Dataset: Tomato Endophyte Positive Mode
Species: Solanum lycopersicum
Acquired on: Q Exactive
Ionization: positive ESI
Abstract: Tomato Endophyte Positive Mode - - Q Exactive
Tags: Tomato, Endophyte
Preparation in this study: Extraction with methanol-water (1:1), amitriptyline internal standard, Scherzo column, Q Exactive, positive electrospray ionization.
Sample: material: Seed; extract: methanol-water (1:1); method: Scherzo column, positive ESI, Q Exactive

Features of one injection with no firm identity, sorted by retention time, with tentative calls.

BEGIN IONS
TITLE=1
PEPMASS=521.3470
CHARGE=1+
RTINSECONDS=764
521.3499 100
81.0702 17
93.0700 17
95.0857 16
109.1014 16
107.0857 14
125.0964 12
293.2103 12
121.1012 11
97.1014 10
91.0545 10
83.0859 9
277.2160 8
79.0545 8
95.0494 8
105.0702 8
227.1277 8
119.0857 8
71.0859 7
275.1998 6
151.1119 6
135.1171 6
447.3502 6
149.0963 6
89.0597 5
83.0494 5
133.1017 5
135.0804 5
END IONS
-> Candidate ion formulas, none certain: C30H49O7+, score 0.76. The first would be C30H48O7 as [M+H]+. Under C30H49O7+: main product ions: 277.2160 C18H29O2+, 227.1277 C12H19O4+, 151.1119 C10H15O+, 149.0963 C10H13O+, 135.1171 C10H15+, 135.0804 C9H11O+, 133.1017 C10H13+, 125.0964 C8H13O+, 121.1012 C9H13+, 119.0857 C9H11+, 109.1014 C8H13+, 107.0857 C8H11+, 105.0702 C8H9+, 97.1014 C7H13+, 95.0857 C7H11+, 95.0494 C6H7O+, 93.0700 C7H9+, 91.0545 C7H7+, 83.0859 C6H11+, 83.0494 C5H7O+, 81.0702 C6H9+, 79.0545 C6H7+, 71.0859 C5H11+. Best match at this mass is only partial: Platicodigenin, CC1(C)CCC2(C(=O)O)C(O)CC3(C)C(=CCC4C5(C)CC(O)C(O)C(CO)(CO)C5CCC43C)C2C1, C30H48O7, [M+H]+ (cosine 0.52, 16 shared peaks). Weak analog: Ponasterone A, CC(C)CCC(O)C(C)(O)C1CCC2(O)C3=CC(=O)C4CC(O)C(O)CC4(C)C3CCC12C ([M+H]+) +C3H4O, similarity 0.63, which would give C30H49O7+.

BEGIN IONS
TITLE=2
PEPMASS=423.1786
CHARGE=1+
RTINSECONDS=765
423.1790 100 C25H27O6+ precursor
95.0857 21 C7H11+
81.0702 20 C6H9+
97.0650 19 C6H9O+
109.1014 13 C8H13+
125.0600 11 C7H9O2+
263.2373 10
301.1412 10
121.1014 9 C9H13+
93.0700 9 C7H9+
107.0858 9 C8H11+
79.0546 8 C6H7+
143.0706 7 C7H11O3+
133.1015 6 C10H13+
109.0652 6 C7H9O+
245.2266 6
119.0857 6 C9H11+
91.0544 5 C7H7+
83.0858 5 C6H11+
105.0700 5 C8H9+
135.1170 5 C10H15+
147.1170 5 C11H15+
123.1171 5 C9H15+
149.1328 4 C11H17+
161.1326 4 C12H17+
97.1013 4 C7H13+
175.1486 3 C13H19+
95.0493 3 C6H7O+
END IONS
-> Tentative composition C25H27O6+. This scan alone may not settle the call.

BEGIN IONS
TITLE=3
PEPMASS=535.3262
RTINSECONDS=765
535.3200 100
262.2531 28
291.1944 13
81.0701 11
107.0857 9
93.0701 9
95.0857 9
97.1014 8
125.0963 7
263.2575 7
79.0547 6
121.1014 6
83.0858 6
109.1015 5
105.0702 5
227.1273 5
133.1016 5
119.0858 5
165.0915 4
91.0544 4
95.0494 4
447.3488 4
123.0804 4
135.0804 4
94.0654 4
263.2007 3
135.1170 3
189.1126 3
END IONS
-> Low-mass fragments fit 165.0915 C10H13O2+, 135.1170 C10H15+, 135.0804 C9H11O+, 133.1016 C10H13+, 125.0963 C8H13O+, 123.0804 C8H11O+, 121.1014 C9H13+, 119.0858 C9H11+, 109.1015 C8H13+, 107.0857 C8H11+, 105.0702 C8H9+, 97.1014 C7H13+, 95.0857 C7H11+, 95.0494 C6H7O+, 94.0654 C6H8N+, 93.0701 C7H9+, 91.0544 C7H7+, 83.0858 C6H11+, 81.0701 C6H9+, 79.0547 C6H7+. Formula: undetermined. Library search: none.

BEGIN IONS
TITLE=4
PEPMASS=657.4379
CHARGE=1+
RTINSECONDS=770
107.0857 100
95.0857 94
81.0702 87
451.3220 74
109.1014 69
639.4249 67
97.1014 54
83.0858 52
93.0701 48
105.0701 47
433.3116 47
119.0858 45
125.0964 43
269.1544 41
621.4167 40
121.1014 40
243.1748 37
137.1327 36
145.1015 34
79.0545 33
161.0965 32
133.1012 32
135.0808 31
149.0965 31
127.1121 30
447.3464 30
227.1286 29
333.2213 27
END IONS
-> Losses from the precursor: 2 H2O to 621.4167. Candidate ion formulas, none certain: C39H61O8+, score 0.84; C40H57N4O4+, score 0.11. The first would be C39H60O8 as [M+H]+. Under C39H61O8+: fragment formulas: 639.4249 C39H59O7+, 621.4167 C39H57O6+, 451.3220 C30H43O3+, 447.3464 C28H47O4+, 433.3116 C30H41O2+, 333.2213 C24H29O+, 269.1544 C18H21O2+, 243.1748 C17H23O+, 227.1286 C12H19O4+, 161.0965 C11H13O+, 149.0965 C10H13O+, 145.1015 C11H13+, 137.1327 C10H17+, 135.0808 C9H11O+, 133.1012 C10H13+, 127.1121 C8H15O+, 125.0964 C8H13O+, 121.1014 C9H13+, 119.0858 C9H11+, 109.1014 C8H13+, 107.0857 C8H11+, 105.0701 C8H9+, 97.1014 C7H13+, 95.0857 C7H11+, 93.0701 C7H9+, 83.0858 C6H11+, 81.0702 C6H9+, 79.0545 C6H7+. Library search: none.

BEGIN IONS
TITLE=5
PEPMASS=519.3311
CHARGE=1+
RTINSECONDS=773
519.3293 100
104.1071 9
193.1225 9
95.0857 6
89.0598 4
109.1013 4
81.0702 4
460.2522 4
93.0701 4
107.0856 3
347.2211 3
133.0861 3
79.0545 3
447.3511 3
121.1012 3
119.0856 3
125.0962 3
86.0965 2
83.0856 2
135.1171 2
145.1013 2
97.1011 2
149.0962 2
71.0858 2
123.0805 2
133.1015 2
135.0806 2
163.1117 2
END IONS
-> Low-mass fragments fit 163.1117 C11H15O+, 149.0962 C10H13O+, 145.1013 C11H13+, 135.1171 C10H15+, 135.0806 C9H11O+, 133.1015 C10H13+, 133.0861 C6H13O3+, 125.0962 C8H13O+, 123.0805 C8H11O+, 121.1012 C9H13+, 119.0856 C9H11+, 109.1013 C8H13+, 107.0856 C8H11+, 104.1071 C5H14NO+, 97.1011 C7H13+, 95.0857 C7H11+, 93.0701 C7H9+, 89.0598 C4H9O2+, 86.0965 C5H12N+, 83.0856 C6H11+, 81.0702 C6H9+, 79.0545 C6H7+, 71.0858 C5H11+. Formula: undetermined. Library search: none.

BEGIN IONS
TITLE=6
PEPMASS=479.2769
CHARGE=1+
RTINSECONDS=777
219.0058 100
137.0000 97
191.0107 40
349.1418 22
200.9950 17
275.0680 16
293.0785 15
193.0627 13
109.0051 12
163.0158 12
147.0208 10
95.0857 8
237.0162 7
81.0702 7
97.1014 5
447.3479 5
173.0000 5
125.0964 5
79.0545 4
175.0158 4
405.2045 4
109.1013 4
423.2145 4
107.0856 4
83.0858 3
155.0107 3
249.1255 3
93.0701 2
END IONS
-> Candidate ion formulas, none certain: C23H44O8P+, score 0.72; C28H40NaO5+, score 0.11. The first would be C23H43O8P as [M+H]+. Under C23H44O8P+: main product ions: 349.1418 C15H26O7P+, 293.0785 C11H18O7P+, 237.0162 C7H10O7P+, 219.0058 C7H8O6P+, 200.9950 C7H6O5P+, 193.0627 C7H14O4P+, 191.0107 C6H8O5P+, 175.0158 C6H8O4P+, 173.0000 C6H6O4P+, 163.0158 C5H8O4P+, 147.0208 C5H8O3P+, 137.0000 C3H6O4P+, 125.0964 C8H13O+, 109.0051 C2H6O3P+, 97.1014 C7H13+, 95.0857 C7H11+, 81.0702 C6H9+, 79.0545 C6H7+. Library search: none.

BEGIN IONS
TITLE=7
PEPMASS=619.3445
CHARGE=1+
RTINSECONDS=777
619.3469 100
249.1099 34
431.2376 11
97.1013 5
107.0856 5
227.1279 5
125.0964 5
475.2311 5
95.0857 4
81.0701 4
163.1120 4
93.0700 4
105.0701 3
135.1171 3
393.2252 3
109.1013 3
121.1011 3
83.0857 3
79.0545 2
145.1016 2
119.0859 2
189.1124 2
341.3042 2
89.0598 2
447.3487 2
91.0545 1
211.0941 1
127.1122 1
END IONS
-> Low-mass fragments fit 163.1120 C11H15O+, 145.1016 C11H13+, 135.1171 C10H15+, 125.0964 C8H13O+, 121.1011 C9H13+, 119.0859 C9H11+, 109.1013 C8H13+, 107.0856 C8H11+, 105.0701 C8H9+, 97.1013 C7H13+, 95.0857 C7H11+, 93.0700 C7H9+, 89.0598 C4H9O2+, 83.0857 C6H11+, 81.0701 C6H9+, 79.0545 C6H7+. Formula: undetermined. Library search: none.

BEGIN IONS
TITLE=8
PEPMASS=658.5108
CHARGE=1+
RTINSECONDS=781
89.0599 100 C4H9O2+
133.0861 68 C6H13O3+
71.0859 42 C5H11+
85.1014 27 C6H13+
177.1124 25 C8H17O4+
447.3475 12
87.0442 9 C4H7O2+
117.0912 9 C6H13O2+
641.4849 8 C33H69O11+ (NH3 lost)
97.1013 6 C7H13+
83.0857 6 C6H11+
315.2901 6 C19H39O3+
221.1385 5 C10H21O5+
73.0651 5 C4H9O+
111.1169 4 C8H15+
459.2810 4 C20H43O11+
99.1170 4 C7H15+
131.0706 4
107.0704 4
271.2620 3
448.3513 3
95.0856 3
283.1759 3
113.1325 3
107.0856 3
175.0974 3
109.1014 3
239.1488 2
END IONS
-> Tentatively C13-Alcohol-10-ethoxylate, CCCCCCCCCCCCCOCCOCCOCCOCCOCCOCCOCCOCCOCCOCCO or a related isomer (C33H68O11, [M+NH4]+). Likely class: Organooxygen compounds.
Structure candidates for C33H68O11 [M+NH4]+, most likely first: C13-Alcohol-10-ethoxylate, CCCCCCCCCCCCCOCCOCCOCCOCCOCCOCCOCCOCCOCCOCCO 38%; CC(C)CCCCCCCCCCOCCOCCOCCOCCOCCOCCOCCOCCOCCOCCO 4%; other 58%

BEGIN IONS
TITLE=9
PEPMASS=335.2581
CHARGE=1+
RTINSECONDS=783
335.2582 100 C21H35O3+ precursor
81.0702 87 C6H9+
95.0857 81 C7H11+
93.0701 58 C7H9+
79.0545 44 C6H7+
109.1014 39 C8H13+
107.0857 34 C8H11+
121.1014 32 C9H13+
91.0544 20 C7H7+
135.1171 20 C10H15+
133.1014 16 C10H13+
105.0701 16 C8H9+
119.0858 15 C9H11+
123.1170 14 C9H15+
131.0858 13 C10H11+
83.0858 12 C6H11+
149.1329 11 C11H17+
261.2218 11 C18H29O+ (C3H6O2 lost)
147.1171 10 C11H15+
145.1013 9 C11H13+
95.0494 8 C6H7O+
161.1327 8 C12H17+
173.1326 8 C13H17+
159.1171 8 C12H15+
243.2115 7 C18H27+ (C3H8O3 lost)
117.0701 7 C9H9+
97.1014 5 C7H13+
97.0651 5 C6H9O+
END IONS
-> A weak lead: MG 18:3, C21H36O4, [M+H-H2O]+.

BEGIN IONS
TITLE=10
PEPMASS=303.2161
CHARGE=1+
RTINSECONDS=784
89.0235 100 C3H5O3+
145.0862 23 C7H13O3+
71.0132 21 C3H3O2+
99.0078 1
END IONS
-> Tentatively dibutyl 2-butoxybutanedioate, CCCCOC(=O)CC(OCCCC)C(=O)OCCCC (C16H30O5, [M+H]+).
Structure candidates for C16H30O5 [M+H]+, most likely first: dibutyl 2-butoxybutanedioate, CCCCOC(=O)CC(OCCCC)C(=O)OCCCC 60%; bis(2-methylpropyl) 2-(2-methylpropoxy)butanedioate, CC(C)COC(=O)CC(OCC(C)C)C(=O)OCC(C)C 9%; other 31%

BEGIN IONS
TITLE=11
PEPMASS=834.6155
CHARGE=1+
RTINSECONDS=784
89.0599 100 C4H9O2+
133.0861 62 C6H13O3+
71.0859 36 C5H11+
85.1014 25 C6H13+
177.1125 21 C8H17O4+
87.0443 16 C4H7O2+
117.0912 11 C6H13O2+
73.0652 8 C4H9O+
447.3466 6 C28H47O4+
131.0705 5 C6H11O3+
221.1389 4 C10H21O5+
97.1013 4
111.1169 4
83.0859 4
107.0705 3
113.1325 3
315.2891 3
271.2633 3
175.0970 3
161.1175 3
99.1170 3
448.3516 2
817.5859 2
183.2111 2
127.1484 2
283.1751 2
239.1490 1
125.1324 1
END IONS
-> Tentatively CCCCCCCCCCCCCOCCOCCOCCOCCOCCOCCOCCOCCOCCOCCOCCOCCOCCOCCO or a related isomer (C41H84O15, [M+NH4]+). Likely class: Organooxygen compounds.
Structure candidates for C41H84O15 [M+NH4]+, most likely first: CCCCCCCCCCCCCOCCOCCOCCOCCOCCOCCOCCOCCOCCOCCOCCOCCOCCOCCO 37%; CC(C)CCCCCCCCCCOCCOCCOCCOCCOCCOCCOCCOCCOCCOCCOCCOCCOCCOCCO 5%; other 58%

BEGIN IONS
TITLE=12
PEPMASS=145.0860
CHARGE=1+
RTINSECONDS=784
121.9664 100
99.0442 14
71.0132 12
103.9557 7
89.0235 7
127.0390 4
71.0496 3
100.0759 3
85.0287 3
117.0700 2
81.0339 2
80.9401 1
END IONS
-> Tentative composition C7H13O3+. Some main peaks are unassigned, so the spectrum may be mixed.

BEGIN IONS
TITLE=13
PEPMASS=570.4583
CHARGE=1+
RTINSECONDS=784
89.0599 100 C4H9O2+
133.0862 73 C6H13O3+
71.0859 47 C5H11+
85.1014 33 C6H13+
177.1125 26 C8H17O4+
553.4309 17 C29H61O9+ (NH3 lost)
371.2287 13 C16H35O9+
87.0443 6 C4H7O2+
447.3468 6
221.1392 6 C10H21O5+
111.1172 5 C8H15+
113.1326 5 C8H17+
315.2902 5
117.0914 5 C6H13O2+
97.1014 5 C7H13+
99.1170 5 C7H15+
83.0860 4 C6H11+
283.1748 4
271.2625 4
73.0652 4
570.4591 3 C29H64NO9+ precursor
327.2015 3
239.1500 3
107.0703 3
131.0706 2
125.0963 2
125.1327 2
448.3523 2
END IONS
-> Tentatively CCCCCCCCCCCCCOCCOCCOCCOCCOCCOCCOCCOCCO or a related isomer (C29H60O9, [M+NH4]+). Likely class: Organooxygen compounds.
Structure candidates for C29H60O9 [M+NH4]+, most likely first: CCCCCCCCCCCCCOCCOCCOCCOCCOCCOCCOCCOCCO 41%; CC(C)CCCCCCCCCCOCCOCCOCCOCCOCCOCCOCCOCCO 10%; other 49%

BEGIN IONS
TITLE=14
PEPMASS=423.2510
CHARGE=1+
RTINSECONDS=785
180.9900 100 C4H6O6P+
152.9950 65 C3H6O5P+
162.9794 31 C4H4O5P+
237.0526 14 C8H14O6P+
134.9843 7 C3H4O4P+
199.0006 5 C4H8O7P+
311.1253 4 C12H24O7P+
293.1145 4
106.9895 2
367.1895 1
255.0627 1
END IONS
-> Tentatively dibutyl 2-dibutoxyphosphorylbutanedioate, CCCCOC(=O)CC(C(=O)OCCCC)P(=O)(OCCCC)OCCCC (C20H39O7P, [M+H]+). Likely class: Organic phosphonic acids and derivatives.
Structure candidates for C20H39O7P [M+H]+, most likely first: dibutyl 2-dibutoxyphosphorylbutanedioate, CCCCOC(=O)CC(C(=O)OCCCC)P(=O)(OCCCC)OCCCC 63%; other 37%

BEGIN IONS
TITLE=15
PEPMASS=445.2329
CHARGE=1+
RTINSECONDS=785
445.2335 100 C20H39NaO7P+ precursor
389.1705 15 C16H31NaO7P+ (C4H8 lost)
315.0969 12 C12H21NaO6P+
259.0343 11 C8H13NaO6P+
179.0683 10 C8H12NaO3+
343.1657 5 C15H29NaO5P+
371.1594 4 C16H29NaO6P+ (C4H10O lost)
333.1070 4 C12H23NaO7P+
287.1020 4 C11H21NaO5P+
177.0295 3 C4H11NaO4P+
231.0404 2 C7H13NaO5P+
213.0292 1
END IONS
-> Tentatively dibutyl 2-dibutoxyphosphorylbutanedioate, CCCCOC(=O)CC(C(=O)OCCCC)P(=O)(OCCCC)OCCCC (C20H39O7P, [M+Na]+). Likely class: Organic phosphonic acids and derivatives.
Structure candidates for C20H39O7P [M+Na]+, most likely first: dibutyl 2-dibutoxyphosphorylbutanedioate, CCCCOC(=O)CC(C(=O)OCCCC)P(=O)(OCCCC)OCCCC 54%; CC(C)COC(=O)CC(C(=O)OCC(C)C)P(=O)(OCC(C)C)OCC(C)C (in silico) 6%; other 40%

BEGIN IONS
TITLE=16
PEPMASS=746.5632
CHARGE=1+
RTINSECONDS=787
89.0599 100 C4H9O2+
133.0862 65 C6H13O3+
71.0860 38 C5H11+
85.1014 29 C6H13+
177.1126 22 C8H17O4+
87.0443 14 C4H7O2+
117.0912 12 C6H13O2+
73.0652 8 C4H9O+
447.3481 5
221.1389 5 C10H21O5+
131.0707 5 C6H11O3+
113.1327 4 C8H17+
97.1015 4 C7H13+
83.0858 4 C6H11+
99.1171 4 C7H15+
111.1170 4 C8H15+
746.5643 4 C37H80NO13+ precursor
315.2898 4
107.0707 3
271.2631 3
161.1174 2
183.2112 2
729.5374 2
175.0969 2
127.1484 2
283.1755 2
125.1322 2
547.3328 2
END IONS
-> Tentatively CCCCCCCCCCCCCOCCOCCOCCOCCOCCOCCOCCOCCOCCOCCOCCOCCO or a related isomer (C37H76O13, [M+NH4]+).
Structure candidates for C37H76O13 [M+NH4]+, most likely first: CCCCCCCCCCCCCOCCOCCOCCOCCOCCOCCOCCOCCOCCOCCOCCOCCO 37%; CC(C)CCCCCCCCCCOCCOCCOCCOCCOCCOCCOCCOCCOCCOCCOCCOCCO 4%; other 59%

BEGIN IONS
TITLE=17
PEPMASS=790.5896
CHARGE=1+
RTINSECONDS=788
89.0599 100 C4H9O2+
133.0861 64 C6H13O3+
71.0859 35 C5H11+
85.1014 25 C6H13+
177.1125 21 C8H17O4+
87.0442 15 C4H7O2+
117.0911 11 C6H13O2+
73.0652 8 C4H9O+
447.3471 5
131.0706 5 C6H11O3+
221.1391 4 C10H21O5+
113.1328 4
99.1170 4
183.2110 4
97.1013 3
83.0858 3
111.1171 3
161.1176 3
107.0705 3
271.2629 3
790.5884 3 C39H84NO14+ precursor
315.2889 3
175.0966 3
773.5626 2
127.1484 2
283.1752 2
448.3503 2
125.1326 1
END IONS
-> Ion C39H84NO14+, likely [M+NH4]+ of C39H80O14; structure open. Likely class: Organooxygen compounds.
Structure candidates for C39H80O14 [M+NH4]+, most likely first: CCCCCCCCCCCCCOCCOCCOCCOCCOCCOCCOCCOCCOCCOCCOCCOCCOCCO 26%; CC(C)CCCCCCCCCCOCCOCCOCCOCCOCCOCCOCCOCCOCCOCCOCCOCCOCCO 5%; other 69%

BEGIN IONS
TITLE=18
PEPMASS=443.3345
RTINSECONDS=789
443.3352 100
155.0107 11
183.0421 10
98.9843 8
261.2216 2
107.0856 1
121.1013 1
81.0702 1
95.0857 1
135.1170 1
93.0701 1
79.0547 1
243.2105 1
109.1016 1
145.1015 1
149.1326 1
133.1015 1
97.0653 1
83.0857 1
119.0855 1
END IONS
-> Low-mass fragments fit 149.1326 C11H17+, 145.1015 C11H13+, 135.1170 C10H15+, 133.1015 C10H13+, 121.1013 C9H13+, 109.1016 C8H13+, 107.0856 C8H11+, 97.0653 C6H9O+, 95.0857 C7H11+, 93.0701 C7H9+, 81.0702 C6H9+, 79.0547 C6H7+. Candidate ion formulas, none certain: C23H48NaO6+, score 0.14. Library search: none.

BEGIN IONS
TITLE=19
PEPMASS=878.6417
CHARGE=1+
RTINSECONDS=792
89.0599 100 C4H9O2+
133.0862 58 C6H13O3+
71.0859 29 C5H11+
85.1014 22 C6H13+
177.1125 19 C8H17O4+
87.0443 18 C4H7O2+
117.0912 12 C6H13O2+
73.0652 8 C4H9O+
447.3478 7 C28H47O4+
131.0705 5 C6H11O3+
183.2112 4
107.0705 4
221.1392 3
175.0969 3
97.1014 3
99.1170 3
271.2639 3
161.1174 3
111.1171 3
315.2899 3
83.0857 3
113.1325 3
448.3532 2
127.1485 2
73.0287 2
125.1328 2
283.1751 1
135.1016 1
END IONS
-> Tentatively CCCCCCCCCCCCCOCCOCCOCCOCCOCCOCCOCCOCCOCCOCCOCCOCCOCCOCCOCCO or a related isomer (C43H88O16, [M+NH4]+).
Structure candidates for C43H88O16 [M+NH4]+, most likely first: CCCCCCCCCCCCCOCCOCCOCCOCCOCCOCCOCCOCCOCCOCCOCCOCCOCCOCCOCCO 28%; CC(C)CCCCCCCCCCOCCOCCOCCOCCOCCOCCOCCOCCOCCOCCOCCOCCOCCOCCOCCO 7%; other 65%
